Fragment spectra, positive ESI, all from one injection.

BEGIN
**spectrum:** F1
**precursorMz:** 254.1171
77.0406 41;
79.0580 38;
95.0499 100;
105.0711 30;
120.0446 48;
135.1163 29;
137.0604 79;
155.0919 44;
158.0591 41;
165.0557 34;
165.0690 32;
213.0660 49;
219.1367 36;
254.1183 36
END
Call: By mass alone: 95.0499 C6H7O+. RT 9.4 min.

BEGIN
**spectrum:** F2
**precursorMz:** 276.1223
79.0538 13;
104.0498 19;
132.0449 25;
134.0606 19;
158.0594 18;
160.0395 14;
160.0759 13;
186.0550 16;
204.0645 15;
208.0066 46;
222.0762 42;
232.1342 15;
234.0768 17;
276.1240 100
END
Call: C15H18NO4+; most likely C15H17NO4 as [M+H]+. No structure assigned. RT 9.7 min.
Structure candidates for C15H17NO4 [M+H]+, most likely first: 0.15 Ribaline, Cn1c2c(c(=O)c3cc(O)ccc31)CC(C(C)(C)O)O2 | 0.04 Cn1c(=O)c2c(c3cc(O)ccc31)OC(C(C)(C)O)C2 | 0.04 Cn1c2c(c(=O)c3cc(O)ccc31)CC(O)C(C)(C)O2 | 0.77 none of these
Peak assignments: 79.0538 = C6H7+ | 104.0498 = C7H6N+ | 132.0449 = C8H6NO+ | 134.0606 = C8H8NO+ | 158.0594 = C10H8NO+ | 160.0395 = C9H6NO2+ | 160.0759 = C10H10NO+ | 186.0550 = C11H8NO2+ | 204.0645 = C11H10NO3+ | 222.0762 = C11H12NO4+ | 232.1342 = C14H18NO2+ | 234.0768 = C12H12NO4+ | 276.1240 = precursor

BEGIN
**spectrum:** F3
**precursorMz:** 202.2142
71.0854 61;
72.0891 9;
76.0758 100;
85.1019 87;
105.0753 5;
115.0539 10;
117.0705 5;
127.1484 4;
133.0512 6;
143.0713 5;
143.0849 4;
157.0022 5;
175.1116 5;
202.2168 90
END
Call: C12H28NO+; most likely C12H27NO as [M+H]+. No structure assigned. RT 9.4 min.
Peak assignments: 71.0854 = C5H11+ | 76.0758 = C3H10NO+ | 85.1019 = C6H13+ | 127.1484 = C9H19+ | 202.2168 = precursor

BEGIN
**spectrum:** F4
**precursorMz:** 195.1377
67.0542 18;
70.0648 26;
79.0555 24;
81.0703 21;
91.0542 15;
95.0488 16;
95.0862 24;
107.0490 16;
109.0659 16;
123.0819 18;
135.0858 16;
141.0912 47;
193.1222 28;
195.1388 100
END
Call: By mass alone: 95.0862 C7H11+, 91.0542 C7H7+, 81.0703 C6H9+, 67.0542 C5H7+. RT 9.6 min.

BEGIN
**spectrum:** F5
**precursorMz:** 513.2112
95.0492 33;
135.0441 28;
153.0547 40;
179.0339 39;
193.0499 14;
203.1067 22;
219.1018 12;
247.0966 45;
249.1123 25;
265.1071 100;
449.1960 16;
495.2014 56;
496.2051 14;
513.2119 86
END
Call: C28H33O9+; most likely C28H32O9 as [M+H]+. No structure assigned. RT 9.7 min.
Peak assignments: 95.0492 = C6H7O+ | 135.0441 = C8H7O2+ | 153.0547 = C8H9O3+ | 179.0339 = C9H7O4+ | 193.0499 = C10H9O4+ | 203.1067 = C13H15O2+ | 219.1018 = C13H15O3+ | 247.0966 = C14H15O4+ | 249.1123 = C14H17O4+ | 265.1071 = C14H17O5+ | 449.1960 = C27H29O6+ | 495.2014 = C28H31O8+ | 513.2119 = precursor

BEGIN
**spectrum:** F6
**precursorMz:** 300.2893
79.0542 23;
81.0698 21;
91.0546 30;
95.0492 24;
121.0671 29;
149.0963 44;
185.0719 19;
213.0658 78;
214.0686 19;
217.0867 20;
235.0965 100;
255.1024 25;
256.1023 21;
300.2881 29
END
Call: Ion formula probably C18H38NO2+. Much of the strong signal is not assigned to this ion. RT 9.5 min.

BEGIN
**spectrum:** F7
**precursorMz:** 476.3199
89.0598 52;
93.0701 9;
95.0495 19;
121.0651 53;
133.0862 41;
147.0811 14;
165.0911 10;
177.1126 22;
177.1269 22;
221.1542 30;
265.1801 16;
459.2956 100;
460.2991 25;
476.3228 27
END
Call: Candidate ion formulas, none certain: C24H46NO8+ (87% of fragment height). The first would be C24H42O8 as [M+NH4]+. If C24H46NO8+: assigned ions: 459.2956 C24H43O8+, 221.1542 C14H21O2+, 177.1269 C12H17O+, 177.1126 C8H17O4+, 165.0911 C10H13O2+, 147.0811 C10H11O+, 133.0862 C6H13O3+, 121.0651 C8H9O+, 95.0495 C6H7O+, 93.0701 C7H9+, 89.0598 C4H9O2+. Mass differences fit NH3 to 459.2956. RT 9.5 min.

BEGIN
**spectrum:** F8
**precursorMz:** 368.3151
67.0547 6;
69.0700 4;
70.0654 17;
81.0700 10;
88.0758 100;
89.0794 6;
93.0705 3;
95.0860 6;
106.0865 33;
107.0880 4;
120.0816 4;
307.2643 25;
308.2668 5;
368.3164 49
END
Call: Tentatively the lipid FA 18:2 amide of diethanolamine (C22H41NO3, [M+H]+). RT 9.5 min.
Peak assignments: 67.0547 = C5H7+ | 69.0700 = C5H9+ | 70.0654 = C4H8N+ | 81.0700 = C6H9+ | 88.0758 = C4H10NO+ | 95.0860 = C7H11+ | 106.0865 = C4H12NO2+ | 120.0816 = C8H10N+ | 307.2643 = C20H35O2+ | 368.3164 = precursor

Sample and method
Species: Penicillium chrysogenum
Acquired on: impact II
Preparation in this study: Fungal extracts analyzed on a Bruker Impact II QTOF mass spectrometer.
Material: fungal extract
Study: Set of Amazonian fungal strains part 3
MassIVE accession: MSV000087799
